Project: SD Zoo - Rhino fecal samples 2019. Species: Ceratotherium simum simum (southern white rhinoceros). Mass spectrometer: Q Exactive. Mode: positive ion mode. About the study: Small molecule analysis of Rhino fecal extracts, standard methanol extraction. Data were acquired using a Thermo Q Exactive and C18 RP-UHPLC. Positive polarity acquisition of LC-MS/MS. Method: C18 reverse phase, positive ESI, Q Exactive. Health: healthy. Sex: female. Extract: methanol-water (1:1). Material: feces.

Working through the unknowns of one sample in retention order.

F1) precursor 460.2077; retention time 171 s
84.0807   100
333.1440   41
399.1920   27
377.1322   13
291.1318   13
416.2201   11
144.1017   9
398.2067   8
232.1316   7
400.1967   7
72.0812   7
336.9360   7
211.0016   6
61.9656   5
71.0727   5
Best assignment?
Fragments with one fitting formula: 144.1017 C7H14NO2+, 84.0807 C5H10N+, 72.0812 C4H10N+. Commonly read as 84.0807 (lysine or pipecolate immonium), though other structures fit.

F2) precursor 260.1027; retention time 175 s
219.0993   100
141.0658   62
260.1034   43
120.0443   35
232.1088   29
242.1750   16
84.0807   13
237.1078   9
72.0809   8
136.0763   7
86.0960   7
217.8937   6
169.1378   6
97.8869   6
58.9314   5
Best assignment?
Mass differences fit CO to 232.1088. Fragments with one fitting formula: 141.0658 C6H9N2O2+, 86.0960 C5H12N+, 84.0807 C5H10N+.

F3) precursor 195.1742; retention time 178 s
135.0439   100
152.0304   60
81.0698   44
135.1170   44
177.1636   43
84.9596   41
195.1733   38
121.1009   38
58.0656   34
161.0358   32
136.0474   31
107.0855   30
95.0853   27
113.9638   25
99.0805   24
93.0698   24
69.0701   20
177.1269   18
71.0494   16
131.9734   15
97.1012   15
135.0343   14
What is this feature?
Ion formula C13H23O+; adduct and structure open.

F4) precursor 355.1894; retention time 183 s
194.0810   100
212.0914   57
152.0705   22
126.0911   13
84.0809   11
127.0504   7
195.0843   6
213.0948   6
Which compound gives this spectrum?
Fragments with one fitting formula: 152.0705 C8H10NO2+, 127.0504 C5H7N2O2+, 126.0911 C7H12NO+, 84.0809 C5H10N+. Candidate ion formulas, none certain: C14H31N2O6S+ 0.14.

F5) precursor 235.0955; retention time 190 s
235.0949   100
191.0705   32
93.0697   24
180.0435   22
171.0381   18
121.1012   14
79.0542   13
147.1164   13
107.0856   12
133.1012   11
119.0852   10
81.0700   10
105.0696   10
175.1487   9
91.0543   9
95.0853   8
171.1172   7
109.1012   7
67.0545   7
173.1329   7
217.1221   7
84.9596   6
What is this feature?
Likely formula C13H14O4 ([M+H]+, ion C13H15O4+). This scan alone may not settle the call. Estimated probability 0.80.
Fragment ions: m/z 235.0949 C13H15O4+ precursor; m/z 191.0705 C11H11O3+ (C2H4O lost); m/z 147.1164 C11H15+ (C2O4 lost); m/z 133.1012 C10H13+ (C3H2O4 lost); m/z 121.1012 C9H13+ (C4H2O4 lost); m/z 119.0852 C9H11+ (C4H4O4 lost); m/z 107.0856 C8H11+ (C5H4O4 lost); m/z 105.0696 C8H9+ (C5H6O4 lost); m/z 95.0853 C7H11+ (C6H4O4 lost); m/z 93.0697 C7H9+ (C6H6O4 lost); m/z 91.0543 C7H7+ (C6H8O4 lost); m/z 81.0700 C6H9+ (C7H6O4 lost); m/z 79.0542 C6H7+ (C7H8O4 lost); m/z 67.0545 C5H7+ (C8H8O4 lost)

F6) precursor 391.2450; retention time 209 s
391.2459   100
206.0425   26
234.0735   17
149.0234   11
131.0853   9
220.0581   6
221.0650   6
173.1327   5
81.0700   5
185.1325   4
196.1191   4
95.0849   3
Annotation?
Fragments with one fitting formula: 173.1327 C13H17+, 131.0853 C10H11+, 95.0849 C7H11+, 81.0700 C6H9+.

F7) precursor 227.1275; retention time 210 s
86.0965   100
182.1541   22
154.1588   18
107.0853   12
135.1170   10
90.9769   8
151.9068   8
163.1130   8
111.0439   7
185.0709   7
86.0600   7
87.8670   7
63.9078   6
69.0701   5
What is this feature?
Fragments with one fitting formula: 135.1170 C10H15+, 111.0439 C6H7O2+, 107.0853 C8H11+, 86.0965 C5H12N+, 69.0701 C5H9+. Commonly read as 86.0965 (leucine or isoleucine immonium), though other structures fit.

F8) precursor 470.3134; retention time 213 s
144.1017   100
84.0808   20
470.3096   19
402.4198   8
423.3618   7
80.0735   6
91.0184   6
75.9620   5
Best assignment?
Fragments with one fitting formula: 144.1017 C7H14NO2+, 84.0808 C5H10N+. Commonly read as 84.0808 (lysine or pipecolate immonium), though other structures fit.

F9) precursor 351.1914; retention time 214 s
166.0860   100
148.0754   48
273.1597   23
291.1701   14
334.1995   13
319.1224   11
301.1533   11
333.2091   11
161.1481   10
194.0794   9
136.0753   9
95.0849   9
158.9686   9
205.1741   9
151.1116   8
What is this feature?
Tentative composition C18H27N2O5+. Estimated probability 0.64.
Fragment ions: m/z 291.1701 C16H23N2O3+ (C2H4O2 lost); m/z 273.1597 C16H21N2O2+ (C2H6O3 lost); m/z 166.0860 C9H12NO2+ (C9H15NO3 lost); m/z 151.1116 C10H15O+; m/z 148.0754 C9H10NO+; m/z 136.0753 C8H10NO+; m/z 95.0849 C7H11+

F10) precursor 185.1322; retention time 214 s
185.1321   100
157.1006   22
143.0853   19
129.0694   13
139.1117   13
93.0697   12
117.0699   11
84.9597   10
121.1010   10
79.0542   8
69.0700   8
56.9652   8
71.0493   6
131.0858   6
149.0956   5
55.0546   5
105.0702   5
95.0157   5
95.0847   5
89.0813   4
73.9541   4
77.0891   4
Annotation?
Tentative composition C14H17+. This scan alone may not settle the call. Estimated probability 0.73.
Fragment ions: m/z 185.1321 C14H17+ precursor; m/z 157.1006 C12H13+ (C2H4 lost); m/z 143.0853 C11H11+ (C3H6 lost); m/z 131.0858 C10H11+ (C4H6 lost); m/z 129.0694 C10H9+ (C4H8 lost); m/z 121.1010 C9H13+ (C5H4 lost); m/z 117.0699 C9H9+ (C5H8 lost); m/z 105.0702 C8H9+ (C6H8 lost); m/z 95.0847 C7H11+ (C7H6 lost); m/z 93.0697 C7H9+ (C7H8 lost); m/z 79.0542 C6H7+ (C8H10 lost); m/z 69.0700 C5H9+ (C9H8 lost); m/z 55.0546 C4H7+ (C10H10 lost)

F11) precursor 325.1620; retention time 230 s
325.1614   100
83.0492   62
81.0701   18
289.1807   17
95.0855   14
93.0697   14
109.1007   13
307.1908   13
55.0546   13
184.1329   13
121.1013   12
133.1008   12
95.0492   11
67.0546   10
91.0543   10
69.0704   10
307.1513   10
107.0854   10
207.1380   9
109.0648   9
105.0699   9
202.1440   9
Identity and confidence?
Tentative composition C15H26NaO6+. Estimated probability 0.55.
Fragment ions: m/z 325.1614 C15H26NaO6+ precursor; m/z 307.1513 C15H24NaO5+ (H2O lost); m/z 207.1380 C13H19O2+ (C2H7NaO4 lost); m/z 133.1008 C10H13+ (C5H13NaO6 lost); m/z 121.1013 C9H13+; m/z 109.1007 C8H13+; m/z 109.0648 C7H9O+; m/z 107.0854 C8H11+; m/z 105.0699 C8H9+; m/z 95.0855 C7H11+; m/z 95.0492 C6H7O+; m/z 93.0697 C7H9+; m/z 91.0543 C7H7+; m/z 83.0492 C5H7O+; m/z 81.0701 C6H9+; m/z 69.0704 C5H9+; m/z 67.0546 C5H7+; m/z 55.0546 C4H7+

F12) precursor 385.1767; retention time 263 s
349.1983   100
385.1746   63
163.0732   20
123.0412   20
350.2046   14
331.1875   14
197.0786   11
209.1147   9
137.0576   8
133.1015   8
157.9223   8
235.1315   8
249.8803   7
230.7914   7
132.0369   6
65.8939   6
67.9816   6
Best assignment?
Likely formula C18H31ClO5 ([M+Na]+, ion C18H31ClNaO5+). Estimated probability 0.88.
Fragment ions: m/z 385.1746 C18H31ClNaO5+ precursor; m/z 349.1983 C18H30NaO5+ (HCl lost); m/z 209.1147 C10H18NaO3+ (C8H13ClO2 lost); m/z 197.0786 C8H14NaO4+ (C10H17ClO lost); m/z 163.0732 C8H12NaO2+; m/z 137.0576 C6H10NaO2+; m/z 133.1015 C10H13+; m/z 123.0412 C5H8NaO2+

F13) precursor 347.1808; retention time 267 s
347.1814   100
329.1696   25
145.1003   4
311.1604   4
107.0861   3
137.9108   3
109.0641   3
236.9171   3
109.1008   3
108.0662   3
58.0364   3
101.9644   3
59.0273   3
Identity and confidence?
Mass differences fit H2O to 329.1696, 2 H2O to 311.1604. Candidate ion formulas, none certain: C15H27N2O7+ 0.89. If right, neutral C15H26N2O7, [M+H]+. Assuming C15H27N2O7+: fragment formulas: 329.1696 C15H25N2O6+, 311.1604 C15H23N2O5+, 145.1003 C11H13+, 109.1008 C8H13+, 109.0641 C7H9O+, 108.0662 C3H10NO3+, 107.0861 C8H11+.

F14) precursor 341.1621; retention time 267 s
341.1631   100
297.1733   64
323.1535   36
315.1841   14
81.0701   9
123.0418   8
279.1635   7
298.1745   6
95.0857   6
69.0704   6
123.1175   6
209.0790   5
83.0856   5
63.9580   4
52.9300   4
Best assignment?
Mass differences fit CO2 to 297.1733. Fragments with one fitting formula: 95.0857 C7H11+, 83.0856 C6H11+, 81.0701 C6H9+, 69.0704 C5H9+.

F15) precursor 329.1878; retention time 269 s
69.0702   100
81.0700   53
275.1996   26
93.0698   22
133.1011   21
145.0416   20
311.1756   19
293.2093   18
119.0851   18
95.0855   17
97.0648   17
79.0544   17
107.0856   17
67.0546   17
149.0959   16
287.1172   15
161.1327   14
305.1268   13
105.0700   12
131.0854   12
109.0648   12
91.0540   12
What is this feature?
Fragments with one fitting formula: 161.1327 C12H17+, 149.0959 C10H13O+, 133.1011 C10H13+, 131.0854 C10H11+, 119.0851 C9H11+, 109.0648 C7H9O+, 107.0856 C8H11+, 105.0700 C8H9+, 97.0648 C6H9O+, 95.0855 C7H11+, 93.0698 C7H9+, 91.0540 C7H7+, 81.0700 C6H9+, 79.0544 C6H7+, 69.0702 C5H9+, 67.0546 C5H7+. Candidate ion formulas, none certain: C17H30O4P+ 0.15.

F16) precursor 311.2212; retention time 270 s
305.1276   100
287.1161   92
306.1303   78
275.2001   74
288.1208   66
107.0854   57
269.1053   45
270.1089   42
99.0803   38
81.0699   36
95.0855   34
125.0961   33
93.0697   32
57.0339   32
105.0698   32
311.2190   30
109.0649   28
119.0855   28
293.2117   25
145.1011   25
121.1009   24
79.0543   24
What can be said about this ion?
Ion formula C18H31O4+; adduct and structure open. Estimated probability 0.98.
Fragment ions: m/z 311.2190 C18H31O4+ precursor; m/z 293.2117 C18H29O3+ (H2O lost); m/z 275.2001 C18H27O2+ (2 H2O lost); m/z 145.1011 C11H13+ (C7H18O4 lost); m/z 125.0961 C8H13O+ (C10H18O3 lost); m/z 121.1009 C9H13+ (C9H18O4 lost); m/z 119.0855 C9H11+ (C9H20O4 lost); m/z 109.0649 C7H9O+; m/z 107.0854 C8H11+; m/z 105.0698 C8H9+; m/z 99.0803 C6H11O+; m/z 95.0855 C7H11+; m/z 93.0697 C7H9+; m/z 81.0699 C6H9+; m/z 79.0543 C6H7+; m/z 57.0339 C3H5O+

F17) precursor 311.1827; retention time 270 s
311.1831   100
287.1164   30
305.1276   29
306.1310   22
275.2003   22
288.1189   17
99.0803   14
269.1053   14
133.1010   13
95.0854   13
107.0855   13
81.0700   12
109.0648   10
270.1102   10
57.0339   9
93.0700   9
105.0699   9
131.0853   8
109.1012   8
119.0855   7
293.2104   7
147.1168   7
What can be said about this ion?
Fragments with one fitting formula: 147.1168 C11H15+, 133.1010 C10H13+, 131.0853 C10H11+, 119.0855 C9H11+, 109.1012 C8H13+, 109.0648 C7H9O+, 107.0855 C8H11+, 105.0699 C8H9+, 99.0803 C6H11O+, 95.0854 C7H11+, 93.0700 C7H9+, 81.0700 C6H9+, 57.0339 C3H5O+.

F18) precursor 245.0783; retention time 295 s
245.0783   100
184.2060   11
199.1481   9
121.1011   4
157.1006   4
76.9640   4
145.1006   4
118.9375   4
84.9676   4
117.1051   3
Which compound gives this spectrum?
Tentative composition C12H14NaO4+. The call may need more than this one scan.

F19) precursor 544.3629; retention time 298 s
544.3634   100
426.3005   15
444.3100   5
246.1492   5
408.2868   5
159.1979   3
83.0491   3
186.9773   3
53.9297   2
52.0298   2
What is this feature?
Tentative composition C32H50NO6+. Estimated probability 0.60.
Fragment ions: m/z 544.3634 C32H50NO6+ precursor; m/z 444.3100 C27H42NO4+ (C5H8O2 lost); m/z 426.3005 C27H40NO3+ (C5H10O3 lost); m/z 408.2868 C24H40O5+•; m/z 246.1492 C15H20NO2+; m/z 83.0491 C5H7O+

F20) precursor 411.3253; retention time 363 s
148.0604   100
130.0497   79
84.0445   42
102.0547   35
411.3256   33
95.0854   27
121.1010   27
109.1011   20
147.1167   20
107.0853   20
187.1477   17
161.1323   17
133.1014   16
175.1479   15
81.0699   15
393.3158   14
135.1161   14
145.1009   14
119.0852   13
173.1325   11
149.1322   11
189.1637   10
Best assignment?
Tentative composition C28H43O2+. The call may need more than this one scan. Estimated probability 0.78.
Fragment ions: m/z 411.3256 C28H43O2+ precursor; m/z 393.3158 C28H41O+ (H2O lost); m/z 189.1637 C14H21+; m/z 187.1477 C14H19+; m/z 175.1479 C13H19+; m/z 173.1325 C13H17+; m/z 161.1323 C12H17+; m/z 149.1322 C11H17+; m/z 147.1167 C11H15+; m/z 145.1009 C11H13+; m/z 135.1161 C10H15+; m/z 133.1014 C10H13+; m/z 121.1010 C9H13+; m/z 119.0852 C9H11+; m/z 109.1011 C8H13+; m/z 107.0853 C8H11+; m/z 95.0854 C7H11+; m/z 81.0699 C6H9+

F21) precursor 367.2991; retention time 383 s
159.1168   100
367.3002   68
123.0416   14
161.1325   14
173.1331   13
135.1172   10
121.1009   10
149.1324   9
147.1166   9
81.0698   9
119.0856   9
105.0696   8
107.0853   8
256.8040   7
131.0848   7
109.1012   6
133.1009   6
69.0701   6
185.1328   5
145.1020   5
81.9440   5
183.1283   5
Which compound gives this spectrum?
Tentative composition C26H39O+. Estimated probability 0.67.
Fragment ions: m/z 367.3002 C26H39O+ precursor; m/z 185.1328 C14H17+ (C12H22O lost); m/z 173.1331 C13H17+ (C13H22O lost); m/z 161.1325 C12H17+; m/z 159.1168 C12H15+; m/z 149.1324 C11H17+; m/z 147.1166 C11H15+; m/z 145.1020 C11H13+; m/z 135.1172 C10H15+; m/z 133.1009 C10H13+; m/z 131.0848 C10H11+; m/z 121.1009 C9H13+; m/z 119.0856 C9H11+; m/z 109.1012 C8H13+; m/z 107.0853 C8H11+; m/z 105.0696 C8H9+; m/z 81.0698 C6H9+; m/z 69.0701 C5H9+
Candidates for C26H38O [M+H]+, with the chance of each: Cc1ccc(C2CCC3C4CCC5CC(O)CCC5(C)C4CCC23C)cc1 (0.19); Cc1cccc(C2CCC3C4CCC5CC(O)CCC5(C)C4CCC23C)c1 (0.07); something else (0.74)

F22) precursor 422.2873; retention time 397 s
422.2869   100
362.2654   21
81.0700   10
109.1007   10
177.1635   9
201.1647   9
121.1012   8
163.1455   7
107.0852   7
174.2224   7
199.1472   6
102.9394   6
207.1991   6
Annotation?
Tentative composition C22H41NNaO5+. Estimated probability 0.64.
Fragment ions: m/z 422.2869 C22H41NNaO5+ precursor; m/z 362.2654 C20H37NNaO3+ (C2H4O2 lost); m/z 199.1472 C15H19+; m/z 177.1635 C13H21+; m/z 121.1012 C9H13+; m/z 109.1007 C8H13+; m/z 107.0852 C8H11+; m/z 81.0700 C6H9+
